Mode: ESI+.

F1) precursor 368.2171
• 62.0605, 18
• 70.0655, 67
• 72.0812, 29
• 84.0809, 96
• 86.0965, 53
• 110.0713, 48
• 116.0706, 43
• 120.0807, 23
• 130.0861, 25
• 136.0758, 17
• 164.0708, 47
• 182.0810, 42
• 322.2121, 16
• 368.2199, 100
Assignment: Ion formula probably C18H30N3O5+. This ion alone may not settle the call. Retention 1.9 min.
Peak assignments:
- 62.0605: C2H8NO+
- 70.0655: C4H8N+
- 72.0812: C4H10N+
- 84.0809: C5H10N+
- 86.0965: C5H12N+
- 110.0713: C5H8N3+
- 116.0706: C5H10NO2+
- 120.0807: C8H10N+
- 130.0861: C6H12NO2+
- 136.0758: C8H10NO+
- 164.0708: C9H10NO2+
- 182.0810: C9H12NO3+ (loss of C9H18N2O2)
- 322.2121: C17H28N3O3+ (loss of CH2O2)
- 368.2199: C18H30N3O5+ (precursor)

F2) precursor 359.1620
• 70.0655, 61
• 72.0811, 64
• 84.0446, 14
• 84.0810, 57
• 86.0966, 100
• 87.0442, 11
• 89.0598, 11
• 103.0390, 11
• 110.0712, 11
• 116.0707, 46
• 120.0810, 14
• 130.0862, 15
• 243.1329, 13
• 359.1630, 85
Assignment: Ion formula probably C19H23N2O5+. This ion alone may not settle the call. Retention 1.9 min.
Peak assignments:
- 70.0655: C4H8N+
- 72.0811: C4H10N+
- 84.0446: C4H6NO+
- 84.0810: C5H10N+
- 86.0966: C5H12N+
- 87.0442: C4H7O2+
- 103.0390: C4H7O3+
- 116.0707: C5H10NO2+
- 120.0810: C8H10N+
- 130.0862: C6H12NO2+
- 243.1329: C11H19N2O4+ (loss of C8H4O)
- 359.1630: C19H23N2O5+ (precursor)

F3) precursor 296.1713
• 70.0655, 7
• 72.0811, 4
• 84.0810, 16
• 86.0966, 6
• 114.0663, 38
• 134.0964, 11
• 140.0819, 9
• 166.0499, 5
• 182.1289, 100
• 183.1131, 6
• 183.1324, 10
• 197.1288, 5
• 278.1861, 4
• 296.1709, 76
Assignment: Small ions: 134.0964 C9H12N+, 86.0966 C5H12N+, 84.0810 C5H10N+, 70.0655 C4H8N+. Ranked ion formulas (unconfirmed): C12H26NO7+ (77% of fragment height). Retention 1.9 min.

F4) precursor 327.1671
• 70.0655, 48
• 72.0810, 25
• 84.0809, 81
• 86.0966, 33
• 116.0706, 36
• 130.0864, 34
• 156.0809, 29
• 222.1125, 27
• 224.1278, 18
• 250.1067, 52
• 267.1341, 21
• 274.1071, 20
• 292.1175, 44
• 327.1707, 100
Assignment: Small ions: 156.0809 C11H10N+, 116.0706 C5H10NO2+, 86.0966 C5H12N+, 84.0809 C5H10N+, 72.0810 C4H10N+, 70.0655 C4H8N+. Retention 1.9 min.

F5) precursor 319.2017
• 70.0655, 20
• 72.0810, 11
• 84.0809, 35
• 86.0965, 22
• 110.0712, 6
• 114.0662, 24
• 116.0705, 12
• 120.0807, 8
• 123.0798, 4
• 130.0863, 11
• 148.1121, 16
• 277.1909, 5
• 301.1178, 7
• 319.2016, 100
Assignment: Ion formula probably C18H27N2O3+. Retention 1.9 min.
Peak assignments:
- 70.0655: C4H8N+
- 72.0810: C4H10N+
- 84.0809: C5H10N+
- 86.0965: C5H12N+
- 116.0705: C5H10NO2+
- 120.0807: C8H10N+ (loss of C10H17NO3)
- 123.0798: C8H11O+ (loss of C10H16N2O2)
- 130.0863: C6H12NO2+ (loss of C12H15NO)
- 148.1121: C10H14N+ (loss of C8H13NO3)
- 277.1909: C16H25N2O2+ (loss of C2H2O)
- 319.2016: C18H27N2O3+ (precursor)

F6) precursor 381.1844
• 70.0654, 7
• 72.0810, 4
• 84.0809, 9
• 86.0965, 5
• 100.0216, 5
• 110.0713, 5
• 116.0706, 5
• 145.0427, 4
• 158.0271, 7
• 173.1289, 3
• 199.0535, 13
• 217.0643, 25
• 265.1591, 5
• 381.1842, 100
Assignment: Small ions: 116.0706 C5H10NO2+, 86.0965 C5H12N+, 84.0809 C5H10N+, 72.0810 C4H10N+, 70.0654 C4H8N+. Ranked ion formulas (unconfirmed): C19H29N2O4S+ (100% of fragment height). Retention 1.8 min.

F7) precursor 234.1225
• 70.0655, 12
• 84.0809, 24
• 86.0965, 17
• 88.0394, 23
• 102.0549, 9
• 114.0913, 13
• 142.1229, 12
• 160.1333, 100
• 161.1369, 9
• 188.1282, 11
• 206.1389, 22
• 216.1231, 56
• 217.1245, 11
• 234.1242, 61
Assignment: Ion formula probably C12H16N3O2+. This scan alone may not settle the call. Some main peaks are unassigned, so the spectrum may be mixed. Retention 1.9 min.

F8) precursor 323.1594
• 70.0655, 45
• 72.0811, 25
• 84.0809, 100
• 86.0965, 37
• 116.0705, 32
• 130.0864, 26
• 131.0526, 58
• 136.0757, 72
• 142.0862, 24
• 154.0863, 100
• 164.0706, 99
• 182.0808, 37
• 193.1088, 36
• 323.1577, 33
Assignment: Ranked ion formulas (unconfirmed): C16H23N2O5+ (90% of fragment height). The first would be C16H22N2O5 as [M+H]+. Under C16H23N2O5+: fragment formulas: 182.0808 C9H12NO3+, 164.0706 C9H10NO2+, 154.0863 C8H12NO2+, 142.0862 C7H12NO2+, 136.0757 C8H10NO+, 130.0864 C6H12NO2+, 116.0705 C5H10NO2+, 86.0965 C5H12N+, 84.0809 C5H10N+, 72.0811 C4H10N+, 70.0655 C4H8N+. Retention 1.9 min.

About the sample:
Organism: Mus musculus
Mass spectrometer: Q Exactive
Preparation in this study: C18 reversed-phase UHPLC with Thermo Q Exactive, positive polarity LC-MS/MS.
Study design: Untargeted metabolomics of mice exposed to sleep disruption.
This injection: strain: C57BL/6N; method: C18 reversed-phase UHPLC, positive mode, Q Exactive; treatment: sleep disruption (group not specified)
Project: ONR MouseStudy
Tags: Sleep disruption
